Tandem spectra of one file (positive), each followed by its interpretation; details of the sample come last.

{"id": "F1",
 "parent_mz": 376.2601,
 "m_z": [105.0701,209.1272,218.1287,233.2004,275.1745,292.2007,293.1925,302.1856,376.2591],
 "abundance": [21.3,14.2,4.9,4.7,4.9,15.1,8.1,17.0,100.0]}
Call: [M+H]+ of C21H33N3O3; best candidate, uncertain: CC(C)(C)C(=O)Nc1cc(NC(=O)C(C)(C)C)cc(NC(=O)C(C)(C)C)c1. RT 584 s.
Peaks: m/z 376.2591 C21H34N3O3+ (precursor); m/z 302.1856 C17H24N3O2+ loss of C4H10O; m/z 292.2007 C16H26N3O2+ loss of C5H8O; m/z 275.1745 C16H23N2O2+; m/z 233.2004 C15H25N2+; m/z 218.1287 C12H16N3O+; m/z 105.0701 C8H9+
Ranked candidates for C21H33N3O3 [M+H]+: CC(C)(C)C(=O)Nc1cc(NC(=O)C(C)(C)C)cc(NC(=O)C(C)(C)C)c1 (0.62); N-[3,5-bis(2-methylbutanoylamino)phenyl]-2-methylbutanamide, CCC(C)C(=O)Nc1cc(NC(=O)C(C)CC)cc(NC(=O)C(C)CC)c1 (0.06); N-[3,5-bis(3-methylbutanoylamino)phenyl]-3-methylbutanamide, CC(C)CC(=O)Nc1cc(NC(=O)CC(C)C)cc(NC(=O)CC(C)C)c1 (0.03); other (0.29)

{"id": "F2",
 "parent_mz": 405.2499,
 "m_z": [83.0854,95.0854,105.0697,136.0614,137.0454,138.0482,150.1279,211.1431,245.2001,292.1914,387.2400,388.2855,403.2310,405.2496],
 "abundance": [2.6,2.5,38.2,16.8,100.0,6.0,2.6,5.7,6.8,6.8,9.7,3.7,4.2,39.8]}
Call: C21H33N4O4+; most likely C21H32N4O4 as [M+H]+. No structure assigned. This scan alone may not settle the call. RT 585 s.
Peaks: m/z 405.2496 C21H33N4O4+ (precursor); m/z 387.2400 C21H31N4O3+ loss of H2O; m/z 292.1914 C17H26NO3+; m/z 245.2001 C16H25N2+; m/z 211.1431 C11H19N2O2+; m/z 137.0454 C5H5N4O+; m/z 105.0697 C8H9+

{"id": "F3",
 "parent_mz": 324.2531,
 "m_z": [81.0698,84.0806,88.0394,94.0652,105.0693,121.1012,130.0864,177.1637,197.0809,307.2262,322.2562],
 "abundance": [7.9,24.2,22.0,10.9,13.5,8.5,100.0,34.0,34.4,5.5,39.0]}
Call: Tentative composition C19H34NO3+. RT 586 s.
Peaks: m/z 307.2262 C19H31O3+ loss of NH3; m/z 177.1637 C13H21+; m/z 130.0864 C6H12NO2+; m/z 121.1012 C9H13+; m/z 105.0693 C8H9+; m/z 94.0652 C6H8N+; m/z 88.0394 C3H6NO2+; m/z 84.0806 C5H10N+; m/z 81.0698 C6H9+

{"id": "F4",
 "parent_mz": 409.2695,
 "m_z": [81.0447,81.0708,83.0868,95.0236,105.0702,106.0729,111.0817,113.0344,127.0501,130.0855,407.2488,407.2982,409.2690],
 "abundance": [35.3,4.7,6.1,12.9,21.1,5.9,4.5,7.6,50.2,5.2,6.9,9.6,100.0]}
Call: Tentative composition C22H37N2O5+. This ion alone may not settle the call. RT 587 s.
Peaks: m/z 409.2690 C22H37N2O5+ (precursor); m/z 130.0855 C6H12NO2+; m/z 127.0501 C5H7N2O2+; m/z 113.0344 C4H5N2O2+; m/z 105.0702 C8H9+; m/z 95.0236 C4H3N2O+; m/z 81.0708 C6H9+; m/z 81.0447 C4H5N2+

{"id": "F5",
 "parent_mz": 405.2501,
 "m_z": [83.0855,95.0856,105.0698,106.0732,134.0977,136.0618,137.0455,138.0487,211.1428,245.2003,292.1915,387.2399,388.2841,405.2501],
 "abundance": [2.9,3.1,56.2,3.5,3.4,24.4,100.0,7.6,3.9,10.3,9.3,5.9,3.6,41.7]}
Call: Tentative composition C21H33N4O4+. This scan alone may not settle the call. RT 587 s.
Peaks: m/z 405.2501 C21H33N4O4+ (precursor); m/z 387.2399 C21H31N4O3+ loss of H2O; m/z 292.1915 C17H26NO3+; m/z 245.2003 C16H25N2+; m/z 137.0455 C5H5N4O+; m/z 105.0698 C8H9+

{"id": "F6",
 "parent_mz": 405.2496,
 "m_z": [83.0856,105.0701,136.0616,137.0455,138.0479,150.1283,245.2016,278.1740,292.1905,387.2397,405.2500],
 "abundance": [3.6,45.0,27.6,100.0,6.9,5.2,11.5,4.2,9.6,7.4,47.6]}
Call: C21H33N4O4+; most likely C21H32N4O4 as [M+H]+. No structure assigned. This scan alone may not settle the call. RT 588 s.
Peaks: m/z 405.2500 C21H33N4O4+ (precursor); m/z 387.2397 C21H31N4O3+ loss of H2O; m/z 292.1905 C17H26NO3+; m/z 278.1740 C16H24NO3+; m/z 245.2016 C16H25N2+; m/z 150.1283 C10H16N+; m/z 137.0455 C5H5N4O+; m/z 105.0701 C8H9+

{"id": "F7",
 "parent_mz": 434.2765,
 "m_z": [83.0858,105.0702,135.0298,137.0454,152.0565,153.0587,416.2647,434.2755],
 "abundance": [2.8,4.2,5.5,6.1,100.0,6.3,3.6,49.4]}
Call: C22H36N5O4+; most likely C22H35N5O4 as [M+H]+. No structure assigned. RT 589 s.
Peaks: m/z 434.2755 C22H36N5O4+ (precursor); m/z 152.0565 C5H6N5O+; m/z 137.0454 C5H5N4O+; m/z 135.0298 C5H3N4O+; m/z 105.0702 C8H9+
Ranked candidates for C22H35N5O4 [M+H]+: O=C(O)CCCCCCCCCCCCCCCC(=O)Nc1nc2[nH]cnc2c(=O)[nH]1 (in silico) (0.20); other (0.80)

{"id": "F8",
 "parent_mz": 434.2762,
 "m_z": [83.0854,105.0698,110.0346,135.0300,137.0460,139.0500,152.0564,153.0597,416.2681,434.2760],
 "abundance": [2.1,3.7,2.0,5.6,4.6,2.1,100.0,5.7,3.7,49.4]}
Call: C22H36N5O4+; most likely C22H35N5O4 as [M+H]+. No structure assigned. RT 590 s.
Peaks: m/z 434.2760 C22H36N5O4+ (precursor); m/z 152.0564 C5H6N5O+; m/z 137.0460 C5H5N4O+; m/z 135.0300 C5H3N4O+
Ranked candidates for C22H35N5O4 [M+H]+: O=C(O)CCCCCCCCCCCCCCCC(=O)Nc1nc2[nH]cnc2c(=O)[nH]1 (in silico) (0.20); other (0.80)

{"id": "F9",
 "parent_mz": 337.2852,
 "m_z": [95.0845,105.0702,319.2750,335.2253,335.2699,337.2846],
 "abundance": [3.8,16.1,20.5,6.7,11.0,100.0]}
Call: Neutral losses: H2O to 319.2750. Ranked ion formulas (unconfirmed): C20H37N2O2+ (score 0.89, explains 72%). Top candidate: [M+H]+ of C20H36N2O2. Under C20H37N2O2+: fragment formulas: 319.2750 C20H35N2O+, 105.0702 C8H9+, 95.0845 C7H11+. RT 590 s.

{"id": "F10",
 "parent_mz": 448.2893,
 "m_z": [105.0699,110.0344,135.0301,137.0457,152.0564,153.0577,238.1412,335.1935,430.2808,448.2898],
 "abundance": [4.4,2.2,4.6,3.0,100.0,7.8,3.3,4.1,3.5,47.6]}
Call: C23H38N5O4+; most likely C23H37N5O4 as [M+H]+. No structure assigned. RT 590 s.
Peaks: m/z 448.2898 C23H38N5O4+ (precursor); m/z 152.0564 C5H6N5O+; m/z 135.0301 C5H3N4O+; m/z 105.0699 C8H9+
Ranked candidates for C23H37N5O4 [M+H]+: O=C(O)CCCCCCCCCCCCCCCCC(=O)Nc1nc2[nH]cnc2c(=O)[nH]1 (in silico) (0.20); other (0.80)

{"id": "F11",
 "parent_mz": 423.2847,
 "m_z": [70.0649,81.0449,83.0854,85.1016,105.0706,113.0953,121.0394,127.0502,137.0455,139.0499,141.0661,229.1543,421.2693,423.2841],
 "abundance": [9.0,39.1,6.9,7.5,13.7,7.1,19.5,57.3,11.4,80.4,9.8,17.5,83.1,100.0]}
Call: Ranked ion formulas (unconfirmed): C23H39N2O5+ (score 0.65, explains 85%). Under C23H39N2O5+: peaks explained: 229.1543 C11H21N2O3+, 141.0661 C6H9N2O2+, 139.0499 C6H7N2O2+, 127.0502 C5H7N2O2+, 121.0394 C6H5N2O+, 113.0953 C7H13O+, 105.0706 C8H9+, 85.1016 C6H13+, 83.0854 C6H11+, 81.0449 C4H5N2+, 70.0649 C4H8N+. RT 591 s.

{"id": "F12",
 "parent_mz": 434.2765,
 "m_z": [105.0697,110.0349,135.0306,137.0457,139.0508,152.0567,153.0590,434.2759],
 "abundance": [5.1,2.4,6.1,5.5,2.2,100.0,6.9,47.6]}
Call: C22H36N5O4+; most likely C22H35N5O4 as [M+H]+. No structure assigned. RT 592 s.
Peaks: m/z 434.2759 C22H36N5O4+ (precursor); m/z 152.0567 C5H6N5O+; m/z 137.0457 C5H5N4O+; m/z 135.0306 C5H3N4O+; m/z 105.0697 C8H9+
Ranked candidates for C22H35N5O4 [M+H]+: O=C(O)CCCCCCCCCCCCCCCC(=O)Nc1nc2[nH]cnc2c(=O)[nH]1 (in silico) (0.20); other (0.80)

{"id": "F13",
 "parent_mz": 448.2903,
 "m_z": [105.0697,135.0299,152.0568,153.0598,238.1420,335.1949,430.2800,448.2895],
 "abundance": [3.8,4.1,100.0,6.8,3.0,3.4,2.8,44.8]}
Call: C23H38N5O4+; most likely C23H37N5O4 as [M+H]+. No structure assigned. RT 592 s.
Peaks: m/z 448.2895 C23H38N5O4+ (precursor); m/z 152.0568 C5H6N5O+; m/z 135.0299 C5H3N4O+
Ranked candidates for C23H37N5O4 [M+H]+: O=C(O)CCCCCCCCCCCCCCCCC(=O)Nc1nc2[nH]cnc2c(=O)[nH]1 (in silico) (0.18); other (0.82)

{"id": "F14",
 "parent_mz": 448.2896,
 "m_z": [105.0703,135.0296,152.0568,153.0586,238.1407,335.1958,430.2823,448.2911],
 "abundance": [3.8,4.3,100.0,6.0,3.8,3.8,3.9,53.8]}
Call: C23H38N5O4+; most likely C23H37N5O4 as [M+H]+. No structure assigned. RT 593 s.
Peaks: m/z 448.2911 C23H38N5O4+ (precursor); m/z 152.0568 C5H6N5O+; m/z 135.0296 C5H3N4O+
Ranked candidates for C23H37N5O4 [M+H]+: O=C(O)CCCCCCCCCCCCCCCCC(=O)Nc1nc2[nH]cnc2c(=O)[nH]1 (in silico) (0.18); other (0.82)

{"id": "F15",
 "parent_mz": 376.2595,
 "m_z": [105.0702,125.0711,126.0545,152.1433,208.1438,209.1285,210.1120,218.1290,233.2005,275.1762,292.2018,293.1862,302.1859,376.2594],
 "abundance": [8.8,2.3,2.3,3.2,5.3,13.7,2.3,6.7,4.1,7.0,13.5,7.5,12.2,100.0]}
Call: [M+H]+ of C21H33N3O3; best candidate, uncertain: CC(C)(C)C(=O)Nc1cc(NC(=O)C(C)(C)C)cc(NC(=O)C(C)(C)C)c1. Likely class: Benzene and substituted derivatives. RT 594 s.
Peaks: m/z 376.2594 C21H34N3O3+ (precursor); m/z 302.1859 C17H24N3O2+ loss of C4H10O; m/z 293.1862 C16H25N2O3+ loss of C5H9N; m/z 292.2018 C16H26N3O2+ loss of C5H8O; m/z 275.1762 C16H23N2O2+; m/z 233.2005 C15H25N2+; m/z 218.1290 C12H16N3O+; m/z 210.1120 C11H16NO3+; m/z 209.1285 C11H17N2O2+; m/z 208.1438 C11H18N3O+; m/z 152.1433 C10H18N+; m/z 126.0545 C6H8NO2+; m/z 125.0711 C6H9N2O+; m/z 105.0702 C8H9+
Ranked candidates for C21H33N3O3 [M+H]+: CC(C)(C)C(=O)Nc1cc(NC(=O)C(C)(C)C)cc(NC(=O)C(C)(C)C)c1 (0.69); other (0.31)

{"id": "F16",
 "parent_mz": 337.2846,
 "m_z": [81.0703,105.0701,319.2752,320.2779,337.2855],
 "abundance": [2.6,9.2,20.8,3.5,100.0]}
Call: Tentative composition C20H37N2O2+. RT 595 s.
Peaks: m/z 337.2855 C20H37N2O2+ (precursor); m/z 319.2752 C20H35N2O+ loss of H2O; m/z 105.0701 C8H9+; m/z 81.0703 C6H9+

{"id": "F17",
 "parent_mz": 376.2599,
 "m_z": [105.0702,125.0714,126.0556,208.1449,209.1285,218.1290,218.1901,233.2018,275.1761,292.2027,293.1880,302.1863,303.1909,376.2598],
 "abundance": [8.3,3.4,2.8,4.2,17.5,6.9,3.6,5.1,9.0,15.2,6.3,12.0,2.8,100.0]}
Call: [M+H]+ of C21H33N3O3; best candidate, uncertain: CC(C)(C)C(=O)Nc1cc(NC(=O)C(C)(C)C)cc(NC(=O)C(C)(C)C)c1. RT 596 s.
Peaks: m/z 376.2598 C21H34N3O3+ (precursor); m/z 302.1863 C17H24N3O2+ loss of C4H10O; m/z 293.1880 C19H23N3+•; m/z 292.2027 C16H26N3O2+ loss of C5H8O; m/z 275.1761 C16H23N2O2+; m/z 233.2018 C15H25N2+; m/z 218.1901 C15H24N+; m/z 218.1290 C12H16N3O+; m/z 209.1285 C11H17N2O2+; m/z 208.1449 C11H18N3O+; m/z 126.0556 C6H8NO2+; m/z 125.0714 C6H9N2O+; m/z 105.0702 C8H9+
Ranked candidates for C21H33N3O3 [M+H]+: CC(C)(C)C(=O)Nc1cc(NC(=O)C(C)(C)C)cc(NC(=O)C(C)(C)C)c1 (0.69); other (0.31)

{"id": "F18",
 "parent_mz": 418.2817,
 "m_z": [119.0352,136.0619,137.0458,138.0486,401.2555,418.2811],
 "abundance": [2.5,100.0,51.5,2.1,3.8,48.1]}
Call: C22H36N5O3+; most likely C22H35N5O3 as [M+H]+. No structure assigned. RT 596 s.
Peaks: m/z 418.2811 C22H36N5O3+ (precursor); m/z 137.0458 C5H5N4O+; m/z 136.0619 C5H6N5+
Ranked candidates for C22H35N5O3 [M+H]+: O=C(O)CCCCCCCCCCCCCCCC(=O)Nc1ncnc2nc[nH]c12 (in silico) (0.16); CCCCCCCCCCCC(=O)Nc1ncnc2c1ncn2C1CCC(CO)O1 (0.07); other (0.77)

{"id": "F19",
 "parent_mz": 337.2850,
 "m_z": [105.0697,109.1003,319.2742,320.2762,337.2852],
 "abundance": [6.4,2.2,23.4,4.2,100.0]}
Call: Tentative composition C20H37N2O2+. RT 596 s.
Peaks: m/z 337.2852 C20H37N2O2+ (precursor); m/z 319.2742 C20H35N2O+ loss of H2O; m/z 109.1003 C8H13+; m/z 105.0697 C8H9+

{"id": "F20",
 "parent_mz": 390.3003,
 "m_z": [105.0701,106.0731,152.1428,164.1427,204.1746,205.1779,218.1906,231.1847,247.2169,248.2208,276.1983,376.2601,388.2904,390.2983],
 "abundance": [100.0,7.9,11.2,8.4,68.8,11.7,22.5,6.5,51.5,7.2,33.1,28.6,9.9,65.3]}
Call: C24H40NO3+; most likely C24H39NO3 as [M+H]+. No structure assigned. RT 600 s.
Peaks: m/z 390.2983 C24H40NO3+ (precursor); m/z 218.1906 C15H24N+; m/z 204.1746 C14H22N+; m/z 164.1427 C11H18N+; m/z 152.1428 C10H18N+; m/z 105.0701 C8H9+

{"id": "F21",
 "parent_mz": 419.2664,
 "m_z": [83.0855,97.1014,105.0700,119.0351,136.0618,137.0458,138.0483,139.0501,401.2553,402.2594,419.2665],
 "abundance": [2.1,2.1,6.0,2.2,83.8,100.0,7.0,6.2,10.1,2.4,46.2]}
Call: Neutral losses: H2O to 401.2553. Small ions: 139.0501 C6H7N2O2+, 137.0458 C5H5N4O+, 136.0618 C5H6N5+, 105.0700 C8H9+. Possible markers: 136.0618 (protonated adenine). RT 601 s.

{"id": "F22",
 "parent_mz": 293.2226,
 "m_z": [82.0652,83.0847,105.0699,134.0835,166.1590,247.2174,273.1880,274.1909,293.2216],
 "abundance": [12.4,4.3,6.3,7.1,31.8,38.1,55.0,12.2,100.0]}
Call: Tentative composition C17H29N2O2+. RT 602 s.
Peaks: m/z 293.2216 C17H29N2O2+ (precursor); m/z 247.2174 C16H27N2+ loss of CH2O2; m/z 166.1590 C11H20N+; m/z 134.0835 C8H10N2+•; m/z 105.0699 C8H9+; m/z 83.0847 C6H11+; m/z 82.0652 C5H8N+

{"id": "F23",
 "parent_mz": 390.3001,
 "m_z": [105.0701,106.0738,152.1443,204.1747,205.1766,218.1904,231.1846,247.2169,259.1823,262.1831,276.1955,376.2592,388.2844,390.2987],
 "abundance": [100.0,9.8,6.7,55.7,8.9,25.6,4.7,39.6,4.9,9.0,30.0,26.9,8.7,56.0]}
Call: C24H40NO3+; most likely C24H39NO3 as [M+H]+. No structure assigned. RT 602 s.
Peaks: m/z 390.2987 C24H40NO3+ (precursor); m/z 276.1955 C17H26NO2+; m/z 218.1904 C15H24N+; m/z 204.1747 C14H22N+; m/z 105.0701 C8H9+

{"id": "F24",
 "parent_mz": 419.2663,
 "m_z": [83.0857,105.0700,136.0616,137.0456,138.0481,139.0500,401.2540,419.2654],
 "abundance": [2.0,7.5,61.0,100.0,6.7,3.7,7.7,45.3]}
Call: Small ions: 137.0456 C5H5N4O+, 136.0616 C5H6N5+, 105.0700 C8H9+. Possible markers: 136.0616 (protonated adenine). RT 603 s.

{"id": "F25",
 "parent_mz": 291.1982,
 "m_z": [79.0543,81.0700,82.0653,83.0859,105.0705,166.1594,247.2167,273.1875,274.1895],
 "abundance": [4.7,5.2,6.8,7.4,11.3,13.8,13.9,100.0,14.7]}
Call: C15H31O3S+; most likely C15H30O3S as [M+H]+. No structure assigned. RT 603 s.
Peaks: m/z 273.1875 C15H29O2S+ loss of H2O; m/z 105.0705 C8H9+; m/z 83.0859 C6H11+; m/z 81.0700 C6H9+; m/z 79.0543 C6H7+

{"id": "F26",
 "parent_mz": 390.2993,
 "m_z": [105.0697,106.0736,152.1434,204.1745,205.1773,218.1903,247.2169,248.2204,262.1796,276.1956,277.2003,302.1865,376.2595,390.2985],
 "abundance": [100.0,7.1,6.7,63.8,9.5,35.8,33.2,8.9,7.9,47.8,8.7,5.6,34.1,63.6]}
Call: C24H40NO3+; most likely C24H39NO3 as [M+H]+. No structure assigned. RT 603 s.
Peaks: m/z 390.2985 C24H40NO3+ (precursor); m/z 276.1956 C17H26NO2+; m/z 262.1796 C16H24NO2+; m/z 218.1903 C15H24N+; m/z 204.1745 C14H22N+; m/z 152.1434 C10H18N+; m/z 105.0697 C8H9+

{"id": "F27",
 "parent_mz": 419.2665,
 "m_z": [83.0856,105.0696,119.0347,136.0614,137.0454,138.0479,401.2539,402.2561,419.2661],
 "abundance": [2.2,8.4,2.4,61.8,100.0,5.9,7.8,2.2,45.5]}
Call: Small ions: 137.0454 C5H5N4O+, 136.0614 C5H6N5+, 105.0696 C8H9+. Possible markers: 136.0614 (protonated adenine). RT 604 s.

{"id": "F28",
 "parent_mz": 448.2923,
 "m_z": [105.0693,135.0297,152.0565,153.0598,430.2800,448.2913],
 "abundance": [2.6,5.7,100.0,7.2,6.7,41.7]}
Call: C23H38N5O4+; most likely C23H37N5O4 as [M+H]+. No structure assigned. RT 606 s.
Peaks: m/z 448.2913 C23H38N5O4+ (precursor); m/z 430.2800 C23H36N5O3+ loss of H2O; m/z 152.0565 C5H6N5O+; m/z 135.0297 C5H3N4O+
Ranked candidates for C23H37N5O4 [M+H]+: O=C(O)CCCCCCCCCCCCCCCCC(=O)Nc1nc2[nH]cnc2c(=O)[nH]1 (in silico) (0.18); other (0.82)

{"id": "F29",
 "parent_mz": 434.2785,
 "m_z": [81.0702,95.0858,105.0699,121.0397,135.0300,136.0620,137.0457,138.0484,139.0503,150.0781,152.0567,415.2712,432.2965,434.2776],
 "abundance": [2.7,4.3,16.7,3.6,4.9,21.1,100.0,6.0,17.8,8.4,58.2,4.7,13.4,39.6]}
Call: Small ions: 139.0503 C6H7N2O2+, 137.0457 C5H5N4O+, 105.0699 C8H9+. RT 606 s.

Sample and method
Organism or sample type: Pseudoalteromonas
Mass spectrometer: impact II
Study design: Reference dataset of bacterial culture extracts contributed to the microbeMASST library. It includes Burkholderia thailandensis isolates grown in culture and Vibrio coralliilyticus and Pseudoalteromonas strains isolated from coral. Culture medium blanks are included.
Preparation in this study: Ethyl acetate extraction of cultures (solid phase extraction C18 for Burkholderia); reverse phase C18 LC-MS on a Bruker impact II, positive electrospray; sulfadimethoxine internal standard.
Sample: extract: fresh (wet) material; material: bacterial culture from coral isolate
